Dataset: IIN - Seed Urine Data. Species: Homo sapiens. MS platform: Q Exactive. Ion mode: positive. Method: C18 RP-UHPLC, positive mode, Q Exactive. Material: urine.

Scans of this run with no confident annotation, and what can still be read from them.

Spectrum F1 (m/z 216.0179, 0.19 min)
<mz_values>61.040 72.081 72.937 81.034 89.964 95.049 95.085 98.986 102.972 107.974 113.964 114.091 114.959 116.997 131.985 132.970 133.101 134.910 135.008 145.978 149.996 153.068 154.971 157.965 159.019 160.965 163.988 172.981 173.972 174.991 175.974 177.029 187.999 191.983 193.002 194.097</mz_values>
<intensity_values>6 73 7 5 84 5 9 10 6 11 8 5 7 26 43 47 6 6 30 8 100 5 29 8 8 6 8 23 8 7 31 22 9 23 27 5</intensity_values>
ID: By mass alone: 81.034 C5H5O+.

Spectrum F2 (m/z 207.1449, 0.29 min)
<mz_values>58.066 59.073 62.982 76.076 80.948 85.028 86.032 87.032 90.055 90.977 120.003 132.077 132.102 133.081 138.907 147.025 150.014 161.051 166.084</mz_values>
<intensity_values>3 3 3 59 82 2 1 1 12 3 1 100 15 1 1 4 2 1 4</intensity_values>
<ion>"" "" "" "C3H10NO+" "" "" "" "" "C3H8NO2+" "" "" "C4H10N3O2+" "C6H14NO2+" "" "" "" "" "" ""</ion>
ID: Tentative composition C7H19N4O3+. Another ion of the same compound would help confirm this.

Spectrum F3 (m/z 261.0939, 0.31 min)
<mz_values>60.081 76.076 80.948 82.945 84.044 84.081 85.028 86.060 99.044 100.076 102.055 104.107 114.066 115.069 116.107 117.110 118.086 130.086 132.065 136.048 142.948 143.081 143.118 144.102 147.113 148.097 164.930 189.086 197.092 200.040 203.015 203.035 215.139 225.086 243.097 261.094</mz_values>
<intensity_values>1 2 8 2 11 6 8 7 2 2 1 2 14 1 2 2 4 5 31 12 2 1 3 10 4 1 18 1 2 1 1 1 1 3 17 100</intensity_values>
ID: By mass alone: 132.065 C5H10NO3+, 130.086 C6H12NO2+, 118.086 C5H12NO2+, 114.066 C4H8N3O+, 100.076 C5H10NO+, 99.044 C5H7O2+, 86.060 C4H8NO+, 85.028 C4H5O2+, 84.081 C5H10N+, 84.044 C4H6NO+, 76.076 C3H10NO+. Commonly read as 85.028 (the acylcarnitine marker), 84.081 (lysine or pipecolate immonium), 84.044 (glutamate or glutamine fragment), though other structures fit.

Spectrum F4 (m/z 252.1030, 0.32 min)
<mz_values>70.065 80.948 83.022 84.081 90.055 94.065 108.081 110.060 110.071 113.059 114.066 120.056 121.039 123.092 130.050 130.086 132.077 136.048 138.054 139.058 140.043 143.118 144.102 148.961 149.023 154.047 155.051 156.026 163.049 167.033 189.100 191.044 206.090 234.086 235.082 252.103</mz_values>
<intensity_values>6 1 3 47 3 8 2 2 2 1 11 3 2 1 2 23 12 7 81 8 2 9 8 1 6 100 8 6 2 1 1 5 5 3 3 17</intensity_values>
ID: By mass alone: 144.102 C7H14NO2+, 143.118 C7H15N2O+, 130.086 C6H12NO2+, 114.066 C4H8N3O+, 94.065 C6H8N+, 84.081 C5H10N+, 70.065 C4H8N+. Commonly read as 84.081 (lysine or pipecolate immonium), though other structures fit.

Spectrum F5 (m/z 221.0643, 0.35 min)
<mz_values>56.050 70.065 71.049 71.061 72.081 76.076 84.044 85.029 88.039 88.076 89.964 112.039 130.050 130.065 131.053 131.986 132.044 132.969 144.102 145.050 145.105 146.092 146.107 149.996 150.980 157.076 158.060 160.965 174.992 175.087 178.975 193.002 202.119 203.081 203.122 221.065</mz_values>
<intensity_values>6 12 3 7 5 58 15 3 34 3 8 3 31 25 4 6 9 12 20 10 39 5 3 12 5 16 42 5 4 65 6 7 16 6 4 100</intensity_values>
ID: Composition C7H10N4NaO3+; not identified further. Another ion of the same compound would help confirm this.

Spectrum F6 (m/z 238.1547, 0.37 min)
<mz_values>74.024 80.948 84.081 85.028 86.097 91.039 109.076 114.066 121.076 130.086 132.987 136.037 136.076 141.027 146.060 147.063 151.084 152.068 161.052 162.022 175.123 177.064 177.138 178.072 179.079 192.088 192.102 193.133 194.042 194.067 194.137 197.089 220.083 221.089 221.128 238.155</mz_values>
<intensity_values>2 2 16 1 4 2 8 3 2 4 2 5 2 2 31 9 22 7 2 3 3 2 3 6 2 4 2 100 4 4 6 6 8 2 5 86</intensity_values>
<ion>"" "" "C5H10N+" "" "" "" "C6H9N2+" "" "" "" "" "" "" "" "C9H8NO+" "" "" "" "" "" "" "" "" "" "" "" "" "C11H17N2O+" "" "" "" "" "" "" "C12H17N2O2+" "C12H20N3O2+ (precursor)"</ion>
ID: Ion C12H20N3O2+, likely [M+H]+ of C12H19N3O2; structure open. Likely class: Carboxylic acids and derivatives.
Candidates for C12H19N3O2 [M+H]+, with the chance of each: 0.43 2-amino-6-(pyridin-2-ylmethylamino)hexanoic acid, NC(CCCCNCc1ccccn1)C(=O)O | 0.57 none of these

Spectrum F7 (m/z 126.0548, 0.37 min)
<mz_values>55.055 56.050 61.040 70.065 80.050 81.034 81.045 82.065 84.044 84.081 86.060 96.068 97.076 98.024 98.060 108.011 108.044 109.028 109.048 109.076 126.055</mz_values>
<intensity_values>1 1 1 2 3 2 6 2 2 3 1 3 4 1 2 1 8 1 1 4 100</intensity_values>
<ion>"C4H7+" "C3H6N+" "" "C4H8N+" "C5H6N+" "C5H5O+" "" "C5H8N+" "C4H6NO+" "" "" "" "" "C4H4NO2+" "C5H8NO+" "" "C6H6NO+" "C6H5O2+" "" "" "C6H8NO2+ (precursor)"</ion>
ID: Ion C6H8NO2+, likely [M+H]+ of C6H7NO2; structure open.

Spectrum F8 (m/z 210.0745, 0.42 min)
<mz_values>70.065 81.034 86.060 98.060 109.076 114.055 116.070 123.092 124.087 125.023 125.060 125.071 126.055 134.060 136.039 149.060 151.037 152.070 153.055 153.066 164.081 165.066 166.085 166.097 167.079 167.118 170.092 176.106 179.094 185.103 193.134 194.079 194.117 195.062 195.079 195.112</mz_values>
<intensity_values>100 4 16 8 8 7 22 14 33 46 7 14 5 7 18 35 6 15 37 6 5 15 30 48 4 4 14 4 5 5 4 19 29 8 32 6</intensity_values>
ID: Mass differences fit CO2 to 166.085. By mass alone: 153.066 C7H9N2O2+, 153.055 C8H9O3+, 152.070 C8H10NO2+, 126.055 C6H8NO2+, 125.060 C7H9O2+, 125.023 C6H5O3+, 116.070 C5H10NO2+, 114.055 C5H8NO2+, 98.060 C5H8NO+, 86.060 C4H8NO+, 70.065 C4H8N+. Commonly read as 70.065 (proline immonium), though other structures fit.

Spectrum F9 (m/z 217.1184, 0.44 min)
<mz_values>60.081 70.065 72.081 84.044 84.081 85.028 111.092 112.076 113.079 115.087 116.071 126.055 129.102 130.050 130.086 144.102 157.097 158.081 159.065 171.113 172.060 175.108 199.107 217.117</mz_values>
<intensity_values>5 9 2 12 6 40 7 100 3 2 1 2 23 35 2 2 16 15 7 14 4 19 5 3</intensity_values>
<ion>"C3H10N+" "C4H8N+" "" "C4H6NO+" "C5H10N+" "C4H5O2+" "C6H11N2+" "C6H10NO+" "" "" "" "" "C6H13N2O+" "C5H8NO3+" "" "" "C7H13N2O2+" "C7H12NO3+" "C7H11O4+" "C8H15N2O2+" "" "C7H15N2O3+" "C9H15N2O3+" "C9H17N2O4+ (precursor)"</ion>
ID: [M+H]+ of C9H16N2O4; best candidate, uncertain: N-acetyltheanine, CCNC(=O)CCC(NC(C)=O)C(=O)O. Likely class: Carboxylic acids and derivatives.
Candidates for C9H16N2O4 [M+H]+, with the chance of each: 0.51 N-acetyltheanine, CCNC(=O)CCC(NC(C)=O)C(=O)O | 0.49 none of these

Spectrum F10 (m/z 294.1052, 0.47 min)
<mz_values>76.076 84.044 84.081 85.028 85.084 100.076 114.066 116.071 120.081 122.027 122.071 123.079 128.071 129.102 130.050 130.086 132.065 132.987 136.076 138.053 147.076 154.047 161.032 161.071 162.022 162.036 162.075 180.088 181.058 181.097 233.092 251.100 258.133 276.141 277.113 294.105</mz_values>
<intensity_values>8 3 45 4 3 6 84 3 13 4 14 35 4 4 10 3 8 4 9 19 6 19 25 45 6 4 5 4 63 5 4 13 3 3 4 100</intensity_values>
<ion>"C3H10NO+" "" "C5H10N+" "C4H5O2+" "" "C5H10NO+" "C4H8N3O+" "" "C8H10N+" "" "C6H8N3+" "C6H9N3+•" "C6H10NO2+" "C6H13N2O+" "C5H8NO3+" "" "C5H10NO3+" "" "C8H10NO+" "C5H9NNaO2+" "C5H11N2O3+" "C5H9NNaO3+" "C6H6N2NaO2+" "C9H9N2O+" "" "" "" "" "C6H10N2NaO3+" "C9H13N2O2+" "" "C10H16N2NaO4+" "" "" "" "C11H17N3NaO5+ (precursor)"</ion>
ID: Tentative composition C11H17N3NaO5+. Another ion of the same compound would help confirm this.

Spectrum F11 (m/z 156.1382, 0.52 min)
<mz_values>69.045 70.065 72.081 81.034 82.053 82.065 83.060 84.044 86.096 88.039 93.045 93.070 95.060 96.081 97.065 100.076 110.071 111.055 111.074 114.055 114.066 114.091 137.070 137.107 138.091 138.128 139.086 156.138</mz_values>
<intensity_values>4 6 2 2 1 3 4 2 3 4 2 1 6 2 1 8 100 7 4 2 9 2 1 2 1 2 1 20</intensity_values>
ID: Composition C9H18NO+; not identified further. May be an in-source fragment.

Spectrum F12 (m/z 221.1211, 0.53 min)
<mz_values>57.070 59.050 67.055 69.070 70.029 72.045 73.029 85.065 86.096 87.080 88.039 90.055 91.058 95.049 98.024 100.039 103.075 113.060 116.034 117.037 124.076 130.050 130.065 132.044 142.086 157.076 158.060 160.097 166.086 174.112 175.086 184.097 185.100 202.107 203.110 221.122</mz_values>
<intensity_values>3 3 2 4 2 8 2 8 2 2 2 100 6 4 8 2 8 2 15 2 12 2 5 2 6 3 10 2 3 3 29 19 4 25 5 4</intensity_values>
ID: [M+H]+ of C9H17NO5, probably pantothenic acid, CC(C)(CO)C(O)C(=O)NCCC(=O)O. What was isolated is the M+1 isotope of that ion.

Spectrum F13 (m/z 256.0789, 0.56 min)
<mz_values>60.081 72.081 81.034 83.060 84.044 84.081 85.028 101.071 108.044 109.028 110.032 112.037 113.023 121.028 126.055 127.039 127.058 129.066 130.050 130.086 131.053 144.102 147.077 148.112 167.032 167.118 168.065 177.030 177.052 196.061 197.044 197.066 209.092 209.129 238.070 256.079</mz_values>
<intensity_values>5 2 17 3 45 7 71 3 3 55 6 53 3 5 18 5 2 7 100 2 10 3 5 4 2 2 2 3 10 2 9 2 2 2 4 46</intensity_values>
<ion>"C3H10N+" "" "C5H5O+" "" "C4H6NO+" "C5H10N+" "C4H5O2+" "" "" "C6H5O2+" "" "C3H7NNaO2+" "" "C7H5O2+" "C6H8NO2+" "C6H7O3+" "" "" "C5H8NO3+" "" "" "" "" "" "" "" "" "" "C8H10NaO3+" "" "C9H9O5+" "" "" "" "" "C9H15NNaO6+ (precursor)"</ion>
ID: Ion C9H15NNaO6+, likely [M+Na]+ of C9H15NO6; structure open. Another ion of the same compound would help confirm this.

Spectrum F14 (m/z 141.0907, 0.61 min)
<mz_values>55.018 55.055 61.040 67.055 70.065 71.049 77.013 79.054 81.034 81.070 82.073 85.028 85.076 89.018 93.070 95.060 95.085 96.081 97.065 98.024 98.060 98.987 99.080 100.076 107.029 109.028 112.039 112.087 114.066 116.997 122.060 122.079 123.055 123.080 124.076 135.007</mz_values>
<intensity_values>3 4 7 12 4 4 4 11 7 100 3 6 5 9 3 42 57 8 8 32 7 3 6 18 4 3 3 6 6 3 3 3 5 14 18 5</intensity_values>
<ion>"" "C4H7+" "" "C5H7+" "" "" "" "C6H7+" "C5H5O+" "C6H9+" "" "C4H5O2+" "" "" "" "" "C7H11+" "" "C6H9O+" "" "" "" "C6H11O+" "" "" "" "" "" "" "" "" "" "" "C8H11O+" "" ""</ion>
ID: Ion C8H13O2+, likely [M+H]+ of C8H12O2; structure open.

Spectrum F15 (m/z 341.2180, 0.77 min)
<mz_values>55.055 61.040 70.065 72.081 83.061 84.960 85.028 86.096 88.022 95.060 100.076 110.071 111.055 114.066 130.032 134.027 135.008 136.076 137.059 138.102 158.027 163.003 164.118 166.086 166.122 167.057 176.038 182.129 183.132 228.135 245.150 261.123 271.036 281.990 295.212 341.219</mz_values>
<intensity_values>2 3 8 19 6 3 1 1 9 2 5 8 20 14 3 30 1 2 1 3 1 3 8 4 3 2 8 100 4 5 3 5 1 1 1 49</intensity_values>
<ion>"" "" "C4H8N+" "C4H10N+" "C4H7N2+" "" "" "" "" "" "C5H10NO+" "C5H8N3+" "C5H7N2O+" "C4H8N3O+" "" "" "" "" "" "" "" "" "C9H14N3+" "C9H12NO2+" "" "" "" "C9H16N3O+" "" "C10H18N3O3+" "" "" "" "" "" "C16H29N4O4+ (precursor)"</ion>
ID: Tentative composition C16H29N4O4+. Another ion of the same compound would help confirm this.

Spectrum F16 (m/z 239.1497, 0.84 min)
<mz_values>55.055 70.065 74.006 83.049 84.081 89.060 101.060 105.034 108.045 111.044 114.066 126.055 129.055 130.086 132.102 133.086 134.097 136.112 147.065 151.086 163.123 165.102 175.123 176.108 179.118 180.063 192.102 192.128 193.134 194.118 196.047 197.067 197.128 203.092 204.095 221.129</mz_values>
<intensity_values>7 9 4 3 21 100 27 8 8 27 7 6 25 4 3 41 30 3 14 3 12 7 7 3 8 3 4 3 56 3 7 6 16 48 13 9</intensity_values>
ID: By mass alone: 163.123 C10H15N2+, 134.097 C9H12N+, 133.086 C6H13O3+, 126.055 C6H8NO2+, 114.066 C4H8N3O+, 108.045 C6H6NO+, 89.060 C4H9O2+, 84.081 C5H10N+, 70.065 C4H8N+. Commonly read as 133.086 (polyethylene glycol unit), 89.060 (polyethylene glycol unit), 84.081 (lysine or pipecolate immonium), though other structures fit.
